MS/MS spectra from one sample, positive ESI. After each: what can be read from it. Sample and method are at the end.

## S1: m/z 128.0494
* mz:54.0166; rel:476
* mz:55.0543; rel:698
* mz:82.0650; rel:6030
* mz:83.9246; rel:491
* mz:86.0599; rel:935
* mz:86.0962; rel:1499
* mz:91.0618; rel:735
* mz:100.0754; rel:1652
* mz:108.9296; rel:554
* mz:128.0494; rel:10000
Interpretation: Tentative composition C9H6N+. This ion alone may not settle the call. tR 230 s.

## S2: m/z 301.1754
* mz:70.0651; rel:7588; assignment:C4H8N+
* mz:71.0683; rel:723
* mz:72.0806; rel:896; assignment:C4H10N+
* mz:86.0963; rel:771; assignment:C5H12N+
* mz:87.0439; rel:202
* mz:106.0649; rel:468; assignment:C7H8N+ (C7H17NO5 lost)
* mz:114.0548; rel:2034; assignment:C5H8NO2+ (C9H17NO3 lost)
* mz:115.0541; rel:364
* mz:116.0705; rel:1948; assignment:C5H10NO2+ (C9H15NO3 lost)
* mz:117.0574; rel:307
* mz:125.0707; rel:544; assignment:C6H9N2O+ (C8H16O4 lost)
* mz:130.0649; rel:1766; assignment:C9H8N+ (C5H17NO5 lost)
* mz:132.0806; rel:4934; assignment:C9H10N+ (C5H15NO5 lost)
* mz:142.0648; rel:463; assignment:C10H8N+ (C4H17NO5 lost)
* mz:143.1181; rel:274
* mz:144.0804; rel:1608; assignment:C10H10N+ (C4H15NO5 lost)
* mz:149.0593; rel:218
* mz:156.1020; rel:1440; assignment:C8H14NO2+ (C6H11NO3 lost)
* mz:157.1054; rel:344
* mz:157.1333; rel:209
* mz:159.0915; rel:10000; assignment:C10H11N2+ (C4H14O5 lost)
* mz:160.0752; rel:289
* mz:161.0595; rel:1714; assignment:C10H9O2+ (C4H16N2O3 lost)
* mz:170.0597; rel:2335; assignment:C11H8NO+ (C3H17NO4 lost)
* mz:171.0760; rel:637; assignment:C7H11N2O3+ (C7H14O2 lost)
* mz:171.1127; rel:281
* mz:172.0752; rel:432; assignment:C11H10NO+ (C3H15NO4 lost)
* mz:179.0701; rel:338
* mz:184.0969; rel:1083; assignment:C9H14NO3+ (C5H11NO2 lost)
* mz:185.0992; rel:475
* mz:203.0691; rel:254
* mz:221.0812; rel:856
* mz:224.1991; rel:167
* mz:257.1276; rel:193
* mz:284.2207; rel:302
* mz:285.1230; rel:5381
Interpretation: Ion C14H25N2O5+, likely [M+H]+ of C14H24N2O5; structure open. Class: Carboxylic acids and derivatives. A better scan would help confirm this. tR 230 s.
Structure candidates for C14H24N2O5 [M+H]+, most likely first: CC(O)CC(=O)N1CCCC1C(=O)NC(C(=O)O)C(C)C (in silico), p=0.12 | other, p=0.88

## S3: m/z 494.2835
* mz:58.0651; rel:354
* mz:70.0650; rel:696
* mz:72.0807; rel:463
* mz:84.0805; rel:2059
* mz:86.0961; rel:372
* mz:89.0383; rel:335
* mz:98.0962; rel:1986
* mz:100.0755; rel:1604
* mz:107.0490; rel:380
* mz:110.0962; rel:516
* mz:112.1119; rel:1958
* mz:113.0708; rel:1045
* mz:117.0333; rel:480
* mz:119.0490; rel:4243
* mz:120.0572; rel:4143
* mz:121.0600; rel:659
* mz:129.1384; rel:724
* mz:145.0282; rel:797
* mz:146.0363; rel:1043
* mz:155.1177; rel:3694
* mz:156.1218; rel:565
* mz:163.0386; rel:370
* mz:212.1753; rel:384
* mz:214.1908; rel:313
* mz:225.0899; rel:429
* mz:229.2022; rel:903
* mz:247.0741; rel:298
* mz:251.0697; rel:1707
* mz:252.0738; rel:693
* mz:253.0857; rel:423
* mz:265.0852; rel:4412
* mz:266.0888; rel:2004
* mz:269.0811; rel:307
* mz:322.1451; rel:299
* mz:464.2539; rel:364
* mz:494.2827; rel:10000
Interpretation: Tentative composition C28H37N4O4+. What was isolated is the M+1 isotope of that ion. tR 231 s.

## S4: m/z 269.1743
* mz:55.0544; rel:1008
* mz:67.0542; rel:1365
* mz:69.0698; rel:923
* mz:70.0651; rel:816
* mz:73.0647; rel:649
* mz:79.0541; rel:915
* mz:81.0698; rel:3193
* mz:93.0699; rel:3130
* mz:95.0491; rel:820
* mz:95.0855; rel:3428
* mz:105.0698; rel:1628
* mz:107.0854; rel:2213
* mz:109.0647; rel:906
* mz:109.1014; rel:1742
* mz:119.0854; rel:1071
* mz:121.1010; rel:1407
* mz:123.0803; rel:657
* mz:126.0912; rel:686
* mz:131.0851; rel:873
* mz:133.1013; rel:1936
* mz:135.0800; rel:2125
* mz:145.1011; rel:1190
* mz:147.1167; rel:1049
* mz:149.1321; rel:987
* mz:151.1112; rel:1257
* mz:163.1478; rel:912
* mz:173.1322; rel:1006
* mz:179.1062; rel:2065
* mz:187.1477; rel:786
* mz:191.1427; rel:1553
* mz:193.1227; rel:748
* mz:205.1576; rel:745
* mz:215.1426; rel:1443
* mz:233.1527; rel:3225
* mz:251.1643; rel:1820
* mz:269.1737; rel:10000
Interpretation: Losses from the precursor: H2O to 251.1643, 2 H2O to 233.1527, 3 H2O to 215.1426, CH2O2 + H2O to 205.1576. Small ions: 163.1478 C12H19+, 151.1112 C10H15O+, 149.1321 C11H17+, 147.1167 C11H15+, 135.0800 C9H11O+, 133.1013 C10H13+, 123.0803 C8H11O+, 121.1010 C9H13+, 119.0854 C9H11+, 109.1014 C8H13+, 109.0647 C7H9O+, 107.0854 C8H11+, 105.0698 C8H9+, 95.0855 C7H11+, 95.0491 C6H7O+, 93.0699 C7H9+, 81.0698 C6H9+, 79.0541 C6H7+, 73.0647 C4H9O+, 70.0651 C4H8N+, 69.0698 C5H9+, 67.0542 C5H7+, 55.0544 C4H7+. Possible markers: 70.0651 (proline immonium). tR 232 s.

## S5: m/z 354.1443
* mz:58.9626; rel:516
* mz:70.0650; rel:2048; assignment:C4H8N+
* mz:84.0805; rel:1125; assignment:C5H10N+
* mz:86.0962; rel:781; assignment:C5H12N+
* mz:91.0670; rel:686
* mz:94.0650; rel:657; assignment:C6H8N+
* mz:110.0706; rel:501; assignment:C5H8N3+
* mz:122.0600; rel:1738; assignment:C7H8NO+
* mz:124.0756; rel:736; assignment:C7H10NO+
* mz:130.0649; rel:8481; assignment:C9H8N+
* mz:132.0804; rel:648; assignment:C9H10N+
* mz:134.0596; rel:3613; assignment:C8H8NO+
* mz:136.0754; rel:1967; assignment:C8H10NO+
* mz:150.0547; rel:10000; assignment:C8H8NO2+
* mz:152.0703; rel:7373; assignment:C8H10NO2+
* mz:159.0915; rel:1554; assignment:C10H11N2+ (C9H9NO4 lost)
* mz:161.0705; rel:689; assignment:C9H9N2O+ (C10H11NO3 lost)
* mz:162.0787; rel:516
* mz:163.0860; rel:4009; assignment:C9H11N2O+ (C10H9NO3 lost)
* mz:164.0702; rel:1145; assignment:C9H10NO2+ (C10H10N2O2 lost)
* mz:181.0970; rel:1027; assignment:C9H13N2O2+ (C10H7NO2 lost)
* mz:182.0810; rel:770; assignment:C9H12NO3+ (C10H8N2O lost)
* mz:207.0759; rel:1255; assignment:C10H11N2O3+ (C9H9NO lost)
* mz:225.0864; rel:3347; assignment:C10H13N2O4+ (C9H7N lost)
* mz:249.1017; rel:2534; assignment:C16H13N2O+ (C3H7NO3 lost)
* mz:252.9245; rel:480
* mz:263.1173; rel:1274; assignment:C17H15N2O+ (C2H5NO3 lost)
* mz:267.1118; rel:1316; assignment:C16H15N2O2+ (C3H5NO2 lost)
* mz:275.1174; rel:2196; assignment:C18H15N2O+ (CH5NO3 lost)
* mz:279.1118; rel:998; assignment:C17H15N2O2+ (C2H5NO2 lost)
* mz:280.1206; rel:488
* mz:281.1274; rel:5464; assignment:C17H17N2O2+ (C2H3NO2 lost)
* mz:292.1446; rel:2000; assignment:C18H18N3O+ (CH2O3 lost)
* mz:293.1269; rel:2189; assignment:C18H17N2O2+ (CH3NO2 lost)
* mz:310.1541; rel:4189; assignment:C18H20N3O2+ (CO2 lost)
* mz:354.1437; rel:6479; assignment:precursor
Interpretation: Ion C19H20N3O4+, likely [M+H]+ of C19H19N3O4; structure open. tR 232 s.
Structure candidates for C19H19N3O4 [M+H]+, most likely first: Cc1ncc(CO)c(C2NC(C(=O)O)Cc3c2[nH]c2ccccc32)c1O, p=0.46 | Cc1ncc(CO)c(C=NC(Cc2c[nH]c3ccccc23)C(=O)O)c1O, p=0.09 | O=C(O)C1=CC(=CC=NC(Cc2c[nH]c3ccccc23)C(=O)O)CCN1, p=0.03 | other, p=0.42

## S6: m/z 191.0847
* mz:59.0492; rel:1016; assignment:C3H7O+ (C4H8N2OS lost)
* mz:61.0107; rel:658; assignment:C2H5S+ (C5H10N2O2 lost)
* mz:72.0443; rel:3389; assignment:C3H6NO+ (C4H9NOS lost)
* mz:78.0370; rel:2491; assignment:C2H8NS+ (C5H7NO2 lost)
* mz:86.0600; rel:525; assignment:C4H8NO+ (C3H7NOS lost)
* mz:91.0543; rel:958; assignment:C7H7+ (H8N2O2S lost)
* mz:102.0373; rel:2185; assignment:C4H8NS+ (C3H7NO2 lost)
* mz:103.0210; rel:7803; assignment:C4H7OS+ (C3H8N2O lost)
* mz:105.0697; rel:623
* mz:114.0547; rel:10000; assignment:C5H8NO2+ (C2H7NS lost)
* mz:120.0475; rel:6201; assignment:C4H10NOS+ (C3H5NO lost)
* mz:131.0497; rel:359
* mz:131.0637; rel:725; assignment:C5H11N2S+ (C2H4O2 lost)
* mz:131.0853; rel:4143
* mz:132.0475; rel:1665; assignment:C5H10NOS+ (C2H5NO lost)
* mz:145.1007; rel:1084
* mz:146.0596; rel:1443
* mz:149.0743; rel:4380; assignment:C5H13N2OS+ (C2H2O lost)
* mz:149.0947; rel:505
* mz:162.0562; rel:546
* mz:163.0567; rel:617
* mz:174.0580; rel:1379; assignment:C7H12NO2S+ (NH3 lost)
* mz:191.0842; rel:4167; assignment:precursor
Interpretation: Ion C7H15N2O2S+, likely [M+H]+ of C7H14N2O2S; structure open. Class: Carboxylic acids and derivatives. tR 233 s.
Structure candidates for C7H14N2O2S [M+H]+, most likely first: S-[2-(3-aminopropanoylamino)ethyl] ethanethioate, CC(=O)SCCNC(=O)CCN, p=0.38 | CC(=O)NCCC(=O)SCCN (in silico), p=0.04 | other, p=0.58

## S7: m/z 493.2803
* mz:70.0650; rel:234; assignment:C4H8N+
* mz:84.0806; rel:929; assignment:C5H10N+
* mz:86.0962; rel:282; assignment:C5H12N+
* mz:89.0383; rel:207; assignment:C7H5+
* mz:91.0659; rel:317
* mz:98.0962; rel:1295; assignment:C6H12N+
* mz:100.0755; rel:1068; assignment:C5H10NO+
* mz:107.0486; rel:198; assignment:C7H7O+
* mz:110.0962; rel:200; assignment:C7H12N+
* mz:112.1119; rel:1298; assignment:C7H14N+
* mz:113.0706; rel:620; assignment:C5H9N2O+
* mz:117.0335; rel:425; assignment:C8H5O+
* mz:119.0490; rel:2920; assignment:C8H7O+
* mz:120.0568; rel:2451; assignment:C8H8O+•
* mz:129.1384; rel:410; assignment:C7H17N2+
* mz:145.0282; rel:551; assignment:C9H5O2+
* mz:146.0358; rel:611; assignment:C9H6O2+•
* mz:155.1176; rel:2717; assignment:C8H15N2O+
* mz:163.0386; rel:194; assignment:C9H7O3+
* mz:212.1743; rel:366
* mz:214.1909; rel:229; assignment:C11H24N3O+
* mz:219.0797; rel:208; assignment:C16H11O+
* mz:223.0748; rel:223; assignment:C15H11O2+
* mz:229.2016; rel:632; assignment:C11H25N4O+
* mz:237.0902; rel:210; assignment:C16H13O2+
* mz:247.0753; rel:255; assignment:C17H11O2+
* mz:251.0697; rel:1577; assignment:C16H11O3+
* mz:253.0860; rel:344; assignment:C16H13O3+
* mz:265.0851; rel:3477; assignment:C17H13O3+
* mz:269.0789; rel:322
* mz:322.1426; rel:310; assignment:C20H20NO3+ (C8H17N3O lost)
* mz:348.1581; rel:208; assignment:C22H22NO3+ (C6H15N3O lost)
* mz:450.2398; rel:302
* mz:464.2539; rel:540; assignment:C27H34N3O4+ (CH3N lost)
* mz:476.2529; rel:234; assignment:C28H34N3O4+ (NH3 lost)
* mz:493.2799; rel:10000; assignment:precursor
Interpretation: Ion C28H37N4O4+, likely [M+H]+ of C28H36N4O4; structure open. tR 233 s.
Structure candidates for C28H36N4O4 [M+H]+, most likely first: O=C1C2c3cc(ccc3OC2c2ccc(O)cc2)C2CC(O)=NCCCN1CCCCNCCCN2, p=0.24 | O=C1CC2NCCCNCCCCN(CCCN1)C(=O)C=Cc1ccc(O)c(c1)Oc1ccc2cc1, p=0.20 | O=C1CC2NCCCNCCCCN(CCCN1)C(=O)C1c3c(cccc32)OC1c1ccc(O)cc1, p=0.06 | O=C1CC2NCCCCNCCCN(CCCN1)C(=O)C1c3cc2ccc3OC1c1ccc(O)cc1, p=0.03 | other, p=0.47

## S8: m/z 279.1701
* mz:69.0698; rel:1135; assignment:C5H9+
* mz:70.0648; rel:123
* mz:84.0806; rel:147
* mz:86.0962; rel:10000; assignment:C5H12N+ (C10H11NO3 lost)
* mz:91.0625; rel:135
* mz:92.0492; rel:193
* mz:93.0699; rel:150
* mz:103.0541; rel:195
* mz:105.0699; rel:106
* mz:108.0445; rel:167
* mz:120.0806; rel:4216; assignment:C8H10N+ (C7H13NO3 lost)
* mz:124.0868; rel:307
* mz:132.1019; rel:184
* mz:149.0230; rel:659; assignment:C8H5O3+ (C7H18N2 lost)
* mz:156.0116; rel:153
* mz:166.0856; rel:550; assignment:C9H12NO2+ (C6H11NO lost)
* mz:204.0437; rel:252
* mz:279.1691; rel:811; assignment:precursor
Interpretation: [M+H]+ of C15H22N2O3; a weak lead is H-Leu-Phe-OH, CC(C)CC(N)C(=O)NC(Cc1ccccc1)C(=O)O or something close to it. Class: Carboxylic acids and derivatives. tR 233 s.
Structure candidates for C15H22N2O3 [M+H]+, most likely first: H-Leu-Phe-OH, CC(C)CC(N)C(=O)NC(Cc1ccccc1)C(=O)O, p=0.52 | H-Ile-Phe, CCC(C)C(N)C(=O)NC(Cc1ccccc1)C(=O)O, p=0.06 | other, p=0.42

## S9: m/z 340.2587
* mz:50.8961; rel:327
* mz:55.0288; rel:344; assignment:C2H3N2+
* mz:55.0543; rel:525; assignment:C4H7+
* mz:67.0541; rel:438; assignment:C5H7+
* mz:69.0698; rel:2440; assignment:C5H9+
* mz:70.0651; rel:4919; assignment:C4H8N+
* mz:79.0541; rel:824; assignment:C6H7+
* mz:84.0807; rel:923; assignment:C5H10N+
* mz:86.0961; rel:478; assignment:C5H12N+
* mz:96.0805; rel:5293; assignment:C6H10N+
* mz:97.0645; rel:467; assignment:C6H9O+
* mz:98.0598; rel:1425; assignment:C5H8NO+
* mz:100.1119; rel:814; assignment:C6H14N+
* mz:113.1071; rel:2097; assignment:C6H13N2+
* mz:114.0912; rel:5615; assignment:C6H12NO+
* mz:120.0807; rel:585; assignment:C8H10N+
* mz:126.0548; rel:835; assignment:C6H8NO2+
* mz:130.0857; rel:986; assignment:C6H12NO2+
* mz:183.1493; rel:468; assignment:C10H19N2O+ (C8H15NO2 lost)
* mz:195.1084; rel:535
* mz:209.1646; rel:3955; assignment:C12H21N2O+ (C6H13NO2 lost)
* mz:211.1447; rel:470; assignment:C11H19N2O2+ (C7H15NO lost)
* mz:223.1075; rel:569
* mz:227.1401; rel:436
* mz:227.1743; rel:1505; assignment:C12H23N2O2+ (C6H11NO lost)
* mz:281.0776; rel:501
* mz:289.8309; rel:461
* mz:322.2478; rel:6670; assignment:C18H32N3O2+ (H2O lost)
* mz:340.2583; rel:10000; assignment:precursor
Interpretation: [M+H]+ of C18H33N3O3, probably O=C1CCCCCNC(=O)CCCCCNC(=O)CCCCCN1. Class: Lactams. tR 234 s.
Structure candidates for C18H33N3O3 [M+H]+, most likely first: O=C1CCCCCNC(=O)CCCCCNC(=O)CCCCCN1, p=0.72 | other, p=0.28

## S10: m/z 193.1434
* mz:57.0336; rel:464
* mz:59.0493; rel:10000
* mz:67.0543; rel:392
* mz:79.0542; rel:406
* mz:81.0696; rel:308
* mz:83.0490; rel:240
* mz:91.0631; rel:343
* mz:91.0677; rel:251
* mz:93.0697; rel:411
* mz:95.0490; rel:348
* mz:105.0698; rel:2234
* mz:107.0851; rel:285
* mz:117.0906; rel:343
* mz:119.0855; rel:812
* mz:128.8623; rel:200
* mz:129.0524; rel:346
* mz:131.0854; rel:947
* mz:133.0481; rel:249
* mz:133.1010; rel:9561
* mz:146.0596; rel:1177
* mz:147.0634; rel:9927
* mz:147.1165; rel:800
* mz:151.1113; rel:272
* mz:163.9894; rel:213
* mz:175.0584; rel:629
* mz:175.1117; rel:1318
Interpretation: Tentative composition C9H21O4+. Some main peaks are unassigned, so the spectrum may be mixed. tR 235 s.

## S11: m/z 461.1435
* mz:70.0651; rel:416
* mz:72.0807; rel:1182
* mz:79.0539; rel:132
* mz:84.0806; rel:258
* mz:85.0283; rel:162
* mz:86.0962; rel:284
* mz:95.0488; rel:153
* mz:103.0388; rel:269
* mz:107.0490; rel:10000; assignment:C7H7O+
* mz:121.0279; rel:168
* mz:137.0593; rel:274
* mz:145.0645; rel:334
* mz:147.0436; rel:135
* mz:159.0436; rel:125
* mz:185.0580; rel:122
* mz:189.0534; rel:200
* mz:205.0504; rel:141
* mz:221.0605; rel:119
* mz:229.0496; rel:228
* mz:247.0592; rel:167
* mz:263.0716; rel:187
* mz:267.1006; rel:191
* mz:271.0606; rel:188
* mz:277.0852; rel:283
* mz:285.1111; rel:220
* mz:293.0795; rel:298
* mz:305.0799; rel:611
* mz:323.0907; rel:637; assignment:C19H15O5+ (C4H10O5 lost)
* mz:327.1260; rel:133
* mz:341.1004; rel:872; assignment:C19H17O6+ (C4H8O4 lost)
* mz:347.0909; rel:225
* mz:365.0999; rel:620
* mz:389.1007; rel:155
* mz:398.1949; rel:148
* mz:425.1209; rel:157
* mz:443.2146; rel:305
Interpretation: Tentative composition C23H25O10+. tR 236 s.

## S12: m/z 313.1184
* mz:55.0544; rel:220
* mz:69.0698; rel:150
* mz:70.0649; rel:188
* mz:91.0665; rel:200
* mz:114.0659; rel:261
* mz:117.0698; rel:215
* mz:118.0649; rel:1925; assignment:C8H8N+ (C9H9NO4 lost)
* mz:126.0547; rel:10000; assignment:C6H8NO2+ (C11H9NO2 lost)
* mz:130.0650; rel:1776; assignment:C9H8N+ (C8H9NO4 lost)
* mz:136.0391; rel:1194; assignment:C7H6NO2+ (C10H11NO2 lost)
* mz:138.0547; rel:3469; assignment:C7H8NO2+ (C10H9NO2 lost)
* mz:142.0646; rel:410; assignment:C10H8N+ (C7H9NO4 lost)
* mz:143.0727; rel:157
* mz:144.0807; rel:959; assignment:C10H10N+ (C7H7NO4 lost)
* mz:146.0598; rel:3298; assignment:C9H8NO+ (C8H9NO3 lost)
* mz:150.0546; rel:162
* mz:165.0366; rel:139
* mz:166.0498; rel:278
* mz:170.0598; rel:856; assignment:C11H8NO+ (C6H9NO3 lost)
* mz:182.0452; rel:187
* mz:184.0600; rel:2800; assignment:C8H10NO4+ (C9H7N lost)
* mz:188.0704; rel:2563; assignment:C11H10NO2+ (C6H7NO2 lost)
* mz:208.0958; rel:397
* mz:210.1132; rel:231
* mz:236.0908; rel:398
* mz:250.1075; rel:204
* mz:253.1179; rel:360
* mz:278.1016; rel:389
* mz:313.1173; rel:9126; assignment:precursor
Interpretation: [M+H]+ of C17H16N2O4; best candidate, uncertain: Calipyridone C, Cc1cc(O)cc(=O)n1C(Cc1c[nH]c2ccccc12)C(=O)O. tR 236 s.
Structure candidates for C17H16N2O4 [M+H]+, most likely first: Calipyridone C, Cc1cc(O)cc(=O)n1C(Cc1c[nH]c2ccccc12)C(=O)O, p=0.53 | other, p=0.47

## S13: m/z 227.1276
* mz:55.0544; rel:208
* mz:67.0542; rel:919; assignment:C5H7+ (C7H12O4 lost)
* mz:71.0489; rel:407; assignment:C4H7O+ (C8H12O3 lost)
* mz:79.0541; rel:1217; assignment:C6H7+ (C6H12O4 lost)
* mz:81.0697; rel:551; assignment:C6H9+ (C6H10O4 lost)
* mz:85.0646; rel:2264; assignment:C5H9O+ (C7H10O3 lost)
* mz:86.0962; rel:221
* mz:91.0655; rel:178
* mz:93.0697; rel:1222; assignment:C7H9+ (C5H10O4 lost)
* mz:100.1119; rel:1318
* mz:105.0698; rel:529; assignment:C8H9+ (C4H10O4 lost)
* mz:107.0489; rel:355
* mz:107.0853; rel:1038; assignment:C8H11+ (C4H8O4 lost)
* mz:109.0647; rel:224
* mz:111.0439; rel:303
* mz:117.0695; rel:236
* mz:119.0855; rel:1208; assignment:C9H11+ (C3H8O4 lost)
* mz:121.0645; rel:373
* mz:121.1010; rel:10000; assignment:C9H13+ (C3H6O4 lost)
* mz:125.0596; rel:195
* mz:129.0697; rel:205
* mz:131.0854; rel:1780; assignment:C10H11+ (C2H8O4 lost)
* mz:135.1167; rel:946; assignment:C10H15+ (C2H4O4 lost)
* mz:145.1009; rel:1342; assignment:C11H13+ (CH6O4 lost)
* mz:147.0801; rel:207
* mz:149.0959; rel:1975; assignment:C10H13O+ (C2H6O3 lost)
* mz:163.1115; rel:2881; assignment:C11H15O+ (CH2O2 + H2O lost)
* mz:165.0907; rel:235
* mz:167.1062; rel:937; assignment:C10H15O2+ (C2H4O2 lost)
* mz:173.0954; rel:316
* mz:181.1214; rel:967; assignment:C11H17O2+ (CH2O2 lost)
* mz:191.1062; rel:2656; assignment:C12H15O2+ (2 H2O lost)
* mz:199.0860; rel:339
* mz:209.1167; rel:1932; assignment:C12H17O3+ (H2O lost)
* mz:209.1641; rel:226
* mz:227.1270; rel:2032; assignment:precursor
Interpretation: Ion C12H19O4+, likely [M+H]+ of C12H18O4; structure open. tR 237 s.
Structure candidates for C12H18O4 [M+H]+, most likely first: 12-hydroxyjasmonic acid, O=C(O)CC1CCC(=O)C1CC=CCCO, p=0.14 | 5-[4-(5-oxooxolan-2-yl)butyl]oxolan-2-one, O=C1CCC(CCCCC2CCC(=O)O2)O1, p=0.14 | other, p=0.72

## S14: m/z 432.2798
* mz:73.0646; rel:126
* mz:87.0438; rel:500; assignment:C4H7O2+
* mz:89.0595; rel:10000; assignment:C4H9O2+
* mz:107.0703; rel:186
* mz:131.0700; rel:204
* mz:133.0858; rel:5952; assignment:C6H13O3+
* mz:177.1120; rel:2020; assignment:C8H17O4+
* mz:221.1375; rel:513; assignment:C10H21O5+
* mz:239.1479; rel:171
* mz:265.1640; rel:140
* mz:283.1752; rel:213
* mz:327.2018; rel:248
* mz:371.2278; rel:277
* mz:415.2524; rel:3062; assignment:C18H39O10+ (NH3 lost)
* mz:432.2776; rel:134; assignment:precursor
Interpretation: [M+NH4]+ of C18H38O10, probably Nonaethylene glycol, OCCOCCOCCOCCOCCOCCOCCOCCOCCO. Class: Organooxygen compounds. tR 239 s.
Structure candidates for C18H38O10 [M+NH4]+, most likely first: Nonaethylene glycol, OCCOCCOCCOCCOCCOCCOCCOCCOCCO, p=0.88 | other, p=0.12

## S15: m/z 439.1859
* mz:55.0544; rel:260
* mz:70.0651; rel:942; assignment:C4H8N+
* mz:72.0807; rel:3828; assignment:C4H10N+
* mz:84.0807; rel:305; assignment:C5H10N+
* mz:86.0962; rel:927; assignment:C5H12N+
* mz:98.0599; rel:260
* mz:119.0492; rel:818; assignment:C8H7O+
* mz:147.0440; rel:3091; assignment:C9H7O2+
* mz:148.0472; rel:593
* mz:173.0605; rel:246
* mz:191.0705; rel:715; assignment:C11H11O3+
* mz:201.0530; rel:6914
* mz:204.1020; rel:1387; assignment:C12H14NO2+
* mz:205.1052; rel:410
* mz:211.1435; rel:221
* mz:213.1224; rel:204
* mz:226.0492; rel:288; assignment:C13H8NO3+
* mz:229.0498; rel:304; assignment:C13H9O4+
* mz:235.0750; rel:671; assignment:C16H11O2+
* mz:241.0358; rel:663
* mz:244.0598; rel:208
* mz:256.0599; rel:5967; assignment:C14H10NO4+ (C10H17NO2 lost)
* mz:263.0698; rel:1046; assignment:C17H11O3+ (C7H16N2O3 lost)
* mz:265.0859; rel:378; assignment:C17H13O3+ (C7H14N2O3 lost)
* mz:280.0721; rel:434
* mz:291.0644; rel:1254; assignment:C18H11O4+ (C6H16N2O2 lost)
* mz:292.2014; rel:775
* mz:293.2053; rel:316
* mz:296.1042; rel:368
* mz:298.1073; rel:1100; assignment:C17H16NO4+ (C7H11NO2 lost)
* mz:308.0671; rel:219
* mz:309.1105; rel:238
* mz:315.1334; rel:406; assignment:C17H19N2O4+ (C7H8O2 lost)
* mz:323.0906; rel:3728; assignment:C19H15O5+ (C5H12N2O lost)
* mz:422.1590; rel:2634; assignment:C24H24NO6+ (NH3 lost)
* mz:439.1857; rel:10000; assignment:precursor
Interpretation: Ion C24H27N2O6+, likely [M+H]+ of C24H26N2O6; structure open. A better scan would help confirm this. tR 242 s.

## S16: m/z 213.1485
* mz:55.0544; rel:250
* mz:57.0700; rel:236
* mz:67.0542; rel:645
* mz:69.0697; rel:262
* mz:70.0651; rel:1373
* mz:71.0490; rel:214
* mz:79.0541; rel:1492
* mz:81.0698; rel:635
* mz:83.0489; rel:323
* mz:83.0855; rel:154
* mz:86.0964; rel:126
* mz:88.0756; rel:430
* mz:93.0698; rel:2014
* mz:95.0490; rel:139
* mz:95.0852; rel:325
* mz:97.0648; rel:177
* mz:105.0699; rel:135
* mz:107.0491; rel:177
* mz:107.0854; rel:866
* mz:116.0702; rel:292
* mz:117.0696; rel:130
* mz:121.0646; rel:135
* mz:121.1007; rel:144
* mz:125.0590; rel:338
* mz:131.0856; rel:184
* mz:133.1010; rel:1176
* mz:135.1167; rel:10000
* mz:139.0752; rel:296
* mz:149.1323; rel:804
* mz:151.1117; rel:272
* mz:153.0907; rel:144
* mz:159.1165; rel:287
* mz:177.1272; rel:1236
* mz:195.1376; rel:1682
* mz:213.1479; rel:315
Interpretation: Losses from the precursor: H2O to 195.1376, 2 H2O to 177.1272. Small ions: 149.1323 C11H17+, 135.1167 C10H15+, 107.0854 C8H11+, 93.0698 C7H9+, 81.0698 C6H9+, 79.0541 C6H7+, 67.0542 C5H7+. tR 243 s.

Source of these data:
Source: Mus musculus
Mass spectrometer: Q Exactive
Sample: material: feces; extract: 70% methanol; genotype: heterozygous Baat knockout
Data set: BAAT knockout mouse metabolome
Repository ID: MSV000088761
